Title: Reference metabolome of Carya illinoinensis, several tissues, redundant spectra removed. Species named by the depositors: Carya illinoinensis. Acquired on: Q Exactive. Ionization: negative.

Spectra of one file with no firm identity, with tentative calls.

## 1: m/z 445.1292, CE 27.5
161.024:19 173.023:8 174.031:20[C10H6O3-•] 175.039:16 200.048:7 211.040:23[C13H7O3-] 215.071:10[C13H11O3-] 229.050:6[C13H9O4-] 251.071:11[C16H11O3- loss of C10H10O4] 253.087:12[C16H13O3- loss of C10H8O4] 301.050:5 302.058:8 329.046:16 330.053:100 331.058:14 347.056:20[C20H11O6- loss of C6H10O] 348.064:99[C20H12O6-•] 349.067:9 427.118:12[C26H19O6- loss of H2O] 445.127:8[C26H21O7- precursor]
Identity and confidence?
Ion formula probably C26H21O7-.

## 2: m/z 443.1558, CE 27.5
59.013:6 71.012:9 85.028:5 101.023:6 119.013:6 147.008:8 147.044:13 149.023:12 164.047:8 175.003:38 190.026:86[C10H6O4-•] 191.030:5 205.050:96[C11H9O4-] 206.053:6 223.061:19[C11H11O5-] 443.156:100[C20H27O11- precursor]
Annotation?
Ion formula probably C20H27O11-. This spectrum alone may not be enough to confirm it.

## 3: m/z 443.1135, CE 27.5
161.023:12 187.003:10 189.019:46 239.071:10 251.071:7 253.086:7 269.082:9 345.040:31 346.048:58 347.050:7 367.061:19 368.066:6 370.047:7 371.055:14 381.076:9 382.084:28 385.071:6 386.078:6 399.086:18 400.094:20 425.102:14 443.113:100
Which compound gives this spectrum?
Composition C26H19O7-; not identified further.

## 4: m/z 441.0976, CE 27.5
161.023:24 189.018:10 221.059:8 224.047:28[C14H8O3-•] 239.071:63[C15H11O3-] 249.055:14[C16H9O3- loss of C10H8O4] 279.065:9 355.060:12 377.081:19 379.061:20 380.069:23 381.076:15 383.056:37 384.062:16 395.096:16 397.070:35 398.079:30 405.077:10 408.063:14 413.102:23[C25H17O6- loss of CO] 423.087:36[C26H15O6- loss of H2O] 441.098:100[C26H17O7- precursor]
What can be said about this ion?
Ion formula probably C26H17O7-.

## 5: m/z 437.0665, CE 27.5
335.073:1 363.066:2 366.054:3 379.060:3 380.068:5 381.077:24[C24H13O5- loss of C2O2] 382.081:2 391.060:1 392.066:2 395.056:1 409.071:35[C25H13O6- loss of CO] 410.075:5 437.066:100[C26H13O7- precursor]
Identity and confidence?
Ion formula probably C26H13O7-.

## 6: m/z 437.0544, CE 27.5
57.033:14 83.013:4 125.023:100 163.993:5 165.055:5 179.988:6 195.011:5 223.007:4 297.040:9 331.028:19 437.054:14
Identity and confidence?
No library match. Ranked ion formulas (unconfirmed): C18H12F3N4O4S-, score 0.16.

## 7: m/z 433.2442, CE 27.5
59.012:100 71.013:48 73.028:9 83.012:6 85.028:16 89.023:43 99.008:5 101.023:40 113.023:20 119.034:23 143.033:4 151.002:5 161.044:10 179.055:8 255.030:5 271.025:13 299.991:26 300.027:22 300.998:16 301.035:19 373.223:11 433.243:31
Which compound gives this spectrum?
Ion formula probably C21H37O9-.

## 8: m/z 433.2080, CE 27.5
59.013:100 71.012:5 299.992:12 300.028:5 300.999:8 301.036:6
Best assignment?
Ion formula probably C20H33O10-. This spectrum alone may not be enough to confirm it.

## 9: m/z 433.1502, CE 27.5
124.015:18 139.039:7 152.011:53 165.018:4 256.074:8 271.097:100[C16H15O4- loss of C6H10O5] 272.101:8 299.991:7 300.998:5
What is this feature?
Ion C22H25O9-, likely [M-H]- of C22H26O9; structure open.

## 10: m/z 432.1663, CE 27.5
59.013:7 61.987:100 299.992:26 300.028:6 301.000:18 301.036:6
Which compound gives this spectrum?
Ion formula probably C22H26NO8-.

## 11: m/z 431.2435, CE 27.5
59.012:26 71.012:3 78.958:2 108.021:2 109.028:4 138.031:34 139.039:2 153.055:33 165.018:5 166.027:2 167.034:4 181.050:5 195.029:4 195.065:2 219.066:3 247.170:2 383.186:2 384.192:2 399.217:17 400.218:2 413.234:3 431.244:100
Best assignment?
Ion C25H35O6-, likely [M-H]- of C25H36O6; structure open.

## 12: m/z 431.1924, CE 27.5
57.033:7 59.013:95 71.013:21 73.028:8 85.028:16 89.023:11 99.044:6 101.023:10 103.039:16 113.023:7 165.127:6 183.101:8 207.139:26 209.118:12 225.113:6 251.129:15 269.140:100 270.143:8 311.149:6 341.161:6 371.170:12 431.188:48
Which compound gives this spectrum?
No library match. Formula: undetermined. Losses from the precursor: C6H10O5 to 269.140, C6H12O6 to 251.129.

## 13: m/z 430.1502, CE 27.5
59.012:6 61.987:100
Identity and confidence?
Ion formula probably C22H24NO8-.

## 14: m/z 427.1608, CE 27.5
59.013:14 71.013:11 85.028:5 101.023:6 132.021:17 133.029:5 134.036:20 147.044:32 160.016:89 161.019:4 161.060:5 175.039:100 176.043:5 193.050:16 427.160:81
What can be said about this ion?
Ion formula probably C20H27O10-. This spectrum alone may not be enough to confirm it.

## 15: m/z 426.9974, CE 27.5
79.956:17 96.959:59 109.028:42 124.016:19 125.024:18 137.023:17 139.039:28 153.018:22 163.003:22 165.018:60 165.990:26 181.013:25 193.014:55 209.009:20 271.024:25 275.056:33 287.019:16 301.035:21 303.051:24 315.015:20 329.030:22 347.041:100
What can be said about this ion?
Ion C16H11O12S-, likely [M-H]- of C16H12O12S; structure open.

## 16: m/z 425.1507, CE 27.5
92.049:6 204.081:5 220.076:6[C15H10NO-] 247.064:4 248.071:67[C16H10NO2- loss of C10H11NO2] 249.075:6 251.058:8 265.074:7 266.082:100[C16H12NO3- loss of C10H9NO] 267.085:8 279.090:5 280.097:4 425.151:41[C26H21N2O4- precursor]
Annotation?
Ion formula probably C26H21N2O4-.
Possible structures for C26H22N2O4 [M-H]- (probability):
  O=C1c2ccccc2C(=O)c2c1ccc(C(=O)N1CCc3ccccc3C1)c2NCCO (0.32)
  other (0.68)

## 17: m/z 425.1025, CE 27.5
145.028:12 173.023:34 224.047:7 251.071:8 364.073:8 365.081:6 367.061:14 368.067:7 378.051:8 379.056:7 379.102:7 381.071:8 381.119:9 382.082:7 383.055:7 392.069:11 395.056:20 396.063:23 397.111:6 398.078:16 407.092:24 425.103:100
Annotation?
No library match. Formula: undetermined. Losses from the precursor: H2O to 407.092, C2H4O2 to 365.081.

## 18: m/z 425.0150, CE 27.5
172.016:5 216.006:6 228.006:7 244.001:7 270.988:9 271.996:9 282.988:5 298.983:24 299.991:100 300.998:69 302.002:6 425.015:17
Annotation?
Tentatively Eschweilenol a, O=c1oc2c(O)c(Oc3ccc(O)c(O)c3O)cc3c(=O)oc4c(O)c(O)cc1c4c23 or a related isomer (C20H10O11, [M-H]-). Class: Tannins.
Possible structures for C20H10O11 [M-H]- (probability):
  Eschweilenol a, O=c1oc2c(O)c(Oc3ccc(O)c(O)c3O)cc3c(=O)oc4c(O)c(O)cc1c4c23 (0.11)
  O=c1oc2c(Oc3ccc(O)c(O)c3O)c(O)cc3c(=O)oc4c(O)c(O)cc1c4c23 (in silico) (0.03)
  other (0.86)

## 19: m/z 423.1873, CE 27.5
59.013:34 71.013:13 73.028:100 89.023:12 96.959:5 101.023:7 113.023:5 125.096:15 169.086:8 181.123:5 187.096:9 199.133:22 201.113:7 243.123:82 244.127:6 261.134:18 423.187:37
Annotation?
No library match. Formula: undetermined. Losses from the precursor: C6H10O5 to 261.134, C6H12O6 to 243.123.

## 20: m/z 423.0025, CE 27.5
232.037:4 260.032:4 261.040:5[C13H9O6- loss of C4H2O5S] 269.980:9 285.004:11 297.975:37 312.999:65 314.002:6 328.022:71 329.026:5 343.046:100[C17H11O8- loss of SO3] 344.049:10 423.002:4[C17H11O11S- precursor]
Which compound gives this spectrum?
Tentatively COc1cc2c(=O)oc3c(OC)c(OS(=O)(=O)O)cc4c(=O)oc(c1OC)c2c34 (C17H12O11S, [M-H]-). Class: Tannins.
Possible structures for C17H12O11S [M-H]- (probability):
  COc1cc2c(=O)oc3c(OC)c(OS(=O)(=O)O)cc4c(=O)oc(c1OC)c2c34 (0.56)
  other (0.44)

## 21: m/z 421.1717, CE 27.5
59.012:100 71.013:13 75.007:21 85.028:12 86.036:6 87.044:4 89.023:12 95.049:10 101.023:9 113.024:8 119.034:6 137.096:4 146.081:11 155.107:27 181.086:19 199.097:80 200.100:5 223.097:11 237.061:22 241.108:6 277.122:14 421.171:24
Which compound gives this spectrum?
Ion formula probably C18H29O11-. This spectrum alone may not be enough to confirm it.

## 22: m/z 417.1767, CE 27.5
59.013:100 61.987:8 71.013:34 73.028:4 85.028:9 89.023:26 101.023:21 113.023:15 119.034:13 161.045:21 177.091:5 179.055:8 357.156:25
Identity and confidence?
Ion formula probably C19H29O10-. This spectrum alone may not be enough to confirm it.
